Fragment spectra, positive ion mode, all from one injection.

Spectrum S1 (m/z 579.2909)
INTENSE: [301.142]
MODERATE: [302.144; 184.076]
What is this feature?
Tentative composition C32H44NaO8+. A better scan would help confirm this. Eluted at 7.5 min.

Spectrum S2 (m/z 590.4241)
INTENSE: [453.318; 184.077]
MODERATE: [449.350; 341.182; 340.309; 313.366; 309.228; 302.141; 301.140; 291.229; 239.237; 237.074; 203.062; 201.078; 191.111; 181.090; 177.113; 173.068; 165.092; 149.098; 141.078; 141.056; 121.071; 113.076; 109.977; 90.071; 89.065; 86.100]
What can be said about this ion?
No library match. Formula: undetermined. Small ions: 165.092 C10H13O2+. Eluted at 7.5 min.

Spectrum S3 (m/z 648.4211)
INTENSE: [184.075]
MODERATE: [587.321; 505.348; 463.338; 368.054; 332.967; 327.194; 311.149 [C16H23O6+]; 280.160; 271.088; 242.897; 211.111 [C15H15O+]; 167.077; 140.074]
FAINT: [507.304; 463.295; 431.121; 397.029; 395.292 [C20H44O5P+]; 373.240; 371.153; 366.675; 321.209; 321.180; 269.167; 223.142; 99.082; 97.049]
What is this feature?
Probably PS 27:0, C33H64NO10P, as [M+H-H2O]+. Eluted at 7.5 min.

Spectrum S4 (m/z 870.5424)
INTENSE: [184.076]
MODERATE: [868.592; 868.517; 866.476; 852.530; 310.151 [C12H24NO8+]; 186.083]
FAINT: [767.351; 695.469; 603.353; 574.817; 545.342; 505.070; 452.301 [C25H42NO6+]; 439.186 [C22H32O7P+]; 385.225; 339.289 [C21H39O3+]; 321.137; 313.271; 313.243; 282.156 [C11H24NO7+]; 276.912; 221.089; 213.074; 164.930; 145.103; 125.006; 86.104]
Best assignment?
Tentative composition C46H81NO12P+. A better scan would help confirm this. Eluted at 7.7 min.

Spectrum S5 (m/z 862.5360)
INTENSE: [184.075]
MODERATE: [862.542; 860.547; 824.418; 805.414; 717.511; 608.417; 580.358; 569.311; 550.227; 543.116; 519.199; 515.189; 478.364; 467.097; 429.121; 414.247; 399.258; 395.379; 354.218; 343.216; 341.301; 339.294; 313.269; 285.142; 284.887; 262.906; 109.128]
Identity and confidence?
Tentative composition C49H78NNaO8P+. Another ion of the same compound would help confirm this. Eluted at 7.8 min.

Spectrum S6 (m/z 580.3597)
INTENSE: [440.341; 439.340 [C26H47O5+]]
MODERATE: [577.413; 533.345; 465.334 [C24H50O6P+]; 423.204; 393.299 [C24H41O4+]; 392.283; 341.168; 321.237; 311.277; 301.139 [C11H26O7P+]; 294.316 [C20H40N+]; 250.141; 189.079 [C11H11NO2+•]; 184.073; 180.905; 174.092 [C11H12NO+]; 173.078; 139.031; 125.142; 125.002; 109.106; 99.048; 97.104; 95.089; 87.052; 55.970]
Best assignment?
Tentative composition C28H55NO9P+. Eluted at 7.8 min.

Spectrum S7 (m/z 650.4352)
INTENSE: [184.075]
MODERATE: [491.126; 468.327; 467.373 [C28H51O5+]; 376.241; 350.267 [C21H36NO3+]; 341.298; 338.291; 304.263 [C20H34NO+]; 297.238; 185.082; 167.144 [C11H19O+]]
FAINT: [594.290; 531.289; 468.370 [C27H50NO5+]; 449.361 [C28H49O4+]; 372.737; 366.289; 357.290; 353.193; 349.204; 343.271; 342.305; 306.253; 241.113; 146.989; 137.134; 49.981]
Best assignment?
Tentatively the lipid PC 25:1;O (C33H64NO9P, [M+H]+). A better scan would help confirm this. Eluted at 7.9 min.

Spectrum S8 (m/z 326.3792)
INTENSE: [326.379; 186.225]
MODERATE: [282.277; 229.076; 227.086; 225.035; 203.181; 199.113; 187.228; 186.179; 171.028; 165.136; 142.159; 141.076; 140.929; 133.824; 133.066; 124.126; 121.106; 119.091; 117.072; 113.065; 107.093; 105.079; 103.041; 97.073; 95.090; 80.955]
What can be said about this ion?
Ion formula C22H48N+; adduct and structure open. A better scan would help confirm this. Much of the strong signal is not assigned to this ion. Eluted at 7.9 min.

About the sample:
Organism or sample type: Mus musculus
Mass spectrometer: maXis
Study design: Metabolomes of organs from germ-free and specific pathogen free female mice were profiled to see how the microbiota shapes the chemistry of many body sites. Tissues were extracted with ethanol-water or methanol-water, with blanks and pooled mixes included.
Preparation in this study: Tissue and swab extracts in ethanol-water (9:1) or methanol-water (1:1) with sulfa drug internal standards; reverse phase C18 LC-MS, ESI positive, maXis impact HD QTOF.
Extract: ethanol-water (9:1)
Method: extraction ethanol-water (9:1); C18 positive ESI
Sex: female
Health: healthy
Genotype: specific pathogen free
Project: 3D Germ Free and Specific Pathogen Free Mice
Repository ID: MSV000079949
